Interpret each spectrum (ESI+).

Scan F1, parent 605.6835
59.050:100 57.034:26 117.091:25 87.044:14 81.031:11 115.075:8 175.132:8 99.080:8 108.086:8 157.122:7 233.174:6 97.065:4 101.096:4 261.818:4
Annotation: Fragments with one fitting formula: 157.122 C9H17O2+, 117.091 C6H13O2+, 115.075 C6H11O2+, 99.080 C6H11O+, 87.044 C4H7O2+, 59.050 C3H7O+, 57.034 C3H5O+. Formula: undetermined. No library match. Elutes at 616 s.

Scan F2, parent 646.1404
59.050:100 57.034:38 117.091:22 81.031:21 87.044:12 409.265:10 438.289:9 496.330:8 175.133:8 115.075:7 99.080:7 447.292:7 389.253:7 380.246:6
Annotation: Fragments with one fitting formula: 117.091 C6H13O2+, 115.075 C6H11O2+, 99.080 C6H11O+, 87.044 C4H7O2+. Formula: undetermined. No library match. Elutes at 644 s.

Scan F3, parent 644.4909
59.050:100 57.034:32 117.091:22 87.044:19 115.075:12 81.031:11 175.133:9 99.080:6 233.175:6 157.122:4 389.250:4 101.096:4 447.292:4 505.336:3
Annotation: Fragments with one fitting formula: 117.091 C6H13O2+, 115.075 C6H11O2+, 99.080 C6H11O+, 87.044 C4H7O2+. Formula: undetermined. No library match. Elutes at 644 s.

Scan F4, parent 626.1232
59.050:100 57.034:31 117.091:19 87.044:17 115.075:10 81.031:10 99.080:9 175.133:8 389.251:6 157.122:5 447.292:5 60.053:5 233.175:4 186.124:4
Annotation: Fragments with one fitting formula: 157.122 C9H17O2+, 117.091 C6H13O2+, 115.075 C6H11O2+, 99.080 C6H11O+, 87.044 C4H7O2+, 59.050 C3H7O+. Formula: undetermined. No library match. Elutes at 625 s.

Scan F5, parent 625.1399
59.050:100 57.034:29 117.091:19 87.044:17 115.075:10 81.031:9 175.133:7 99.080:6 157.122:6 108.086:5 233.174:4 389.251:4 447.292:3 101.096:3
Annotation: Tentative formulas, best first: C27H29O17+ (score 0.76, explains 61%). Top candidate: [M+H]+ of C27H28O17. If C27H29O17+: fragment formulas: 175.133 C9H19O3+, 157.122 C9H17O2+, 117.091 C6H13O2+, 115.075 C6H11O2+, 99.080 C6H11O+, 87.044 C4H7O2+, 59.050 C3H7O+, 57.034 C3H5O+. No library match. Elutes at 629 s.

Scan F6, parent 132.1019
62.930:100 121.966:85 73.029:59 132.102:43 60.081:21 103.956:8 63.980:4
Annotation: Likely formula C6H14NO2 ([M]+, ion C6H14NO2+). Some main peaks are unassigned, so the spectrum may be mixed. Elutes at 646 s.

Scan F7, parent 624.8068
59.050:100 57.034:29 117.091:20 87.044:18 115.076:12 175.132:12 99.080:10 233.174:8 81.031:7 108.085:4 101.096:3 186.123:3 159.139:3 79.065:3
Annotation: Fragments with one fitting formula: 117.091 C6H13O2+, 115.076 C6H11O2+, 99.080 C6H11O+, 87.044 C4H7O2+, 59.050 C3H7O+. Formula: undetermined. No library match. Elutes at 626 s.

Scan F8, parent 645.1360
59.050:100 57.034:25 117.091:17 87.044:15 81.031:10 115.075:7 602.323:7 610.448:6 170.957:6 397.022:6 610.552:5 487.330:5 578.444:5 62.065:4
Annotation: Fragments with one fitting formula: 117.091 C6H13O2+, 115.075 C6H11O2+, 87.044 C4H7O2+, 59.050 C3H7O+, 57.034 C3H5O+. Tentative formulas, best first: C35H26NaO11+ (score 0.22, explains 61%). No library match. Elutes at 658 s.

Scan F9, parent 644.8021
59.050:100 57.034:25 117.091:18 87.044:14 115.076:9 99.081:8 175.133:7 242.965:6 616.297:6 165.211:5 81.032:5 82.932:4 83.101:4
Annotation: Fragments with one fitting formula: 117.091 C6H13O2+, 115.076 C6H11O2+, 99.081 C6H11O+, 87.044 C4H7O2+, 59.050 C3H7O+. Formula: undetermined. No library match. Elutes at 657 s.

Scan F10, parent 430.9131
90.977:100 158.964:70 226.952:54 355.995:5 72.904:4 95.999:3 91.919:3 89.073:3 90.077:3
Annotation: Reads as salt cluster ion (C6H6O12Na7+). Elutes at 660 s.

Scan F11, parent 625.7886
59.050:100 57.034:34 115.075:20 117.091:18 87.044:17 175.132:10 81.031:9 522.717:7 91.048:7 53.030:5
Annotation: Fragments with one fitting formula: 117.091 C6H13O2+, 115.075 C6H11O2+, 87.044 C4H7O2+, 59.050 C3H7O+, 57.034 C3H5O+. Formula: undetermined. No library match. Elutes at 620 s.

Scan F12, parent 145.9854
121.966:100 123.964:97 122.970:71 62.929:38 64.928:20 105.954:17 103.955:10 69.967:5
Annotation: Likely inorganic or metal-containing ion. Elutes at 648 s.

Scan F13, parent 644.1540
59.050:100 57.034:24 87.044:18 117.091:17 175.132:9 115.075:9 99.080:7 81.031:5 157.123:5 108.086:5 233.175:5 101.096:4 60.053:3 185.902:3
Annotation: Fragments with one fitting formula: 117.091 C6H13O2+, 115.075 C6H11O2+, 99.080 C6H11O+, 87.044 C4H7O2+, 59.050 C3H7O+. Formula: undetermined. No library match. Elutes at 643 s.

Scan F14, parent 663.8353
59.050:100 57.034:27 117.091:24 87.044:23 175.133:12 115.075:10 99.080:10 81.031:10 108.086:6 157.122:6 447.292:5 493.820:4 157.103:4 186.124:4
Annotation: Fragments with one fitting formula: 157.122 C9H17O2+, 117.091 C6H13O2+, 115.075 C6H11O2+, 99.080 C6H11O+, 87.044 C4H7O2+, 59.050 C3H7O+. Formula: undetermined. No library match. Elutes at 662 s.

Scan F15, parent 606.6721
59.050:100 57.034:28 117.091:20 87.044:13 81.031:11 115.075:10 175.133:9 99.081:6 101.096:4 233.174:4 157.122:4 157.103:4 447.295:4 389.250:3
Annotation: Fragments with one fitting formula: 117.091 C6H13O2+, 115.075 C6H11O2+, 99.081 C6H11O+, 87.044 C4H7O2+, 59.050 C3H7O+. Formula: undetermined. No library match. Elutes at 618 s.

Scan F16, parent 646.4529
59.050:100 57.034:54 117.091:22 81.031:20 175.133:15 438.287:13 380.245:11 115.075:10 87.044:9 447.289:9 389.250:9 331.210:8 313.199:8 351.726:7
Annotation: Fragments with one fitting formula: 117.091 C6H13O2+, 115.075 C6H11O2+, 87.044 C4H7O2+, 59.050 C3H7O+, 57.034 C3H5O+. Formula: undetermined. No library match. Elutes at 641 s.

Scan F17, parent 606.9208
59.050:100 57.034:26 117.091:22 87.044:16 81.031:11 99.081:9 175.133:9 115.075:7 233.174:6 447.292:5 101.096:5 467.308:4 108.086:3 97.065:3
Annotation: Fragments with one fitting formula: 117.091 C6H13O2+, 115.075 C6H11O2+, 99.081 C6H11O+, 87.044 C4H7O2+, 59.050 C3H7O+. Formula: undetermined. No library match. Elutes at 616 s.

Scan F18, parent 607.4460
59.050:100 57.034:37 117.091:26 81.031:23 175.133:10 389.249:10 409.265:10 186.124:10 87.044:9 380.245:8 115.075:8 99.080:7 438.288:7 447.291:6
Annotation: Fragments with one fitting formula: 117.091 C6H13O2+, 115.075 C6H11O2+, 99.080 C6H11O+, 87.044 C4H7O2+. Formula: undetermined. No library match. Elutes at 612 s.

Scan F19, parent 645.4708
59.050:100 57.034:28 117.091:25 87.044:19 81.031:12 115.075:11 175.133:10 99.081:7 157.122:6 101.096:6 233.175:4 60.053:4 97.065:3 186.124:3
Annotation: Fragments with one fitting formula: 157.122 C9H17O2+, 117.091 C6H13O2+, 115.075 C6H11O2+, 101.096 C6H13O+, 99.081 C6H11O+, 87.044 C4H7O2+. Formula: undetermined. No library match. Elutes at 644 s.

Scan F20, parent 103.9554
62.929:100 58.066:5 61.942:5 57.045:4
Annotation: Likely inorganic or metal-containing ion. Elutes at 635 s.

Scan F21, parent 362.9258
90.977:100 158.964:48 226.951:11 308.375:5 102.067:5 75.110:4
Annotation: Reads as salt cluster ion (C5H5O10Na6+). Elutes at 640 s.

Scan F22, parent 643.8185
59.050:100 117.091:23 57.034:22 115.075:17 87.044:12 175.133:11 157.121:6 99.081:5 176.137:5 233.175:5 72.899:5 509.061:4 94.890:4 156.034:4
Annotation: Fragments with one fitting formula: 117.091 C6H13O2+, 115.075 C6H11O2+, 99.081 C6H11O+, 87.044 C4H7O2+, 59.050 C3H7O+. Formula: undetermined. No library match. Elutes at 641 s.

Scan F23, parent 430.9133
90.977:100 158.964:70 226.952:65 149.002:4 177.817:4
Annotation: Reads as salt cluster ion (C6H6O12Na7+). Elutes at 615 s.

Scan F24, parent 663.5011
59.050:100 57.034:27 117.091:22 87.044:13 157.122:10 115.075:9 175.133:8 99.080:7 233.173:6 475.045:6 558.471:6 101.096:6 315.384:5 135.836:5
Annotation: Fragments with one fitting formula: 157.122 C9H17O2+, 117.091 C6H13O2+, 115.075 C6H11O2+, 101.096 C6H13O+, 99.080 C6H11O+, 87.044 C4H7O2+, 59.050 C3H7O+. Formula: undetermined. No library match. Elutes at 660 s.

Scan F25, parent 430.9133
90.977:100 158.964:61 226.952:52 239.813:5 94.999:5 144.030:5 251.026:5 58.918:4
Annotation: Reads as salt cluster ion (C6H6O12Na7+). Elutes at 638 s.

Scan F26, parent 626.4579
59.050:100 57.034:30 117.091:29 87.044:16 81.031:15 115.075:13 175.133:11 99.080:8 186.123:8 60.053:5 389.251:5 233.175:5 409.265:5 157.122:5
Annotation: Fragments with one fitting formula: 117.091 C6H13O2+, 115.075 C6H11O2+, 99.080 C6H11O+, 87.044 C4H7O2+, 59.050 C3H7O+. Formula: undetermined. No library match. Elutes at 626 s.

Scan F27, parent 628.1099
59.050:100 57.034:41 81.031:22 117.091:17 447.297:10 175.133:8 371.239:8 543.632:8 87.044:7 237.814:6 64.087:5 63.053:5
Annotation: Fragments with one fitting formula: 117.091 C6H13O2+, 87.044 C4H7O2+, 59.050 C3H7O+, 57.034 C3H5O+. Tentative formulas, best first: C16H32NNaO21P+ (score 0.38, explains 66%). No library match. Elutes at 623 s.

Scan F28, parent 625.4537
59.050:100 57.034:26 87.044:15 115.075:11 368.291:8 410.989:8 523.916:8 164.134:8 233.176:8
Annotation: Fragments with one fitting formula: 115.075 C6H11O2+, 87.044 C4H7O2+, 57.034 C3H5O+. Formula: undetermined. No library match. Elutes at 619 s.

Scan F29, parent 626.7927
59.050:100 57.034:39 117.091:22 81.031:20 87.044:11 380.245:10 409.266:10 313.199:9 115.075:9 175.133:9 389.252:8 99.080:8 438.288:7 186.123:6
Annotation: Fragments with one fitting formula: 117.091 C6H13O2+, 115.075 C6H11O2+, 99.080 C6H11O+, 87.044 C4H7O2+, 59.050 C3H7O+. Formula: undetermined. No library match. Elutes at 627 s.

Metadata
Source given for the study: environmental samples
MS platform: Q Exactive
Run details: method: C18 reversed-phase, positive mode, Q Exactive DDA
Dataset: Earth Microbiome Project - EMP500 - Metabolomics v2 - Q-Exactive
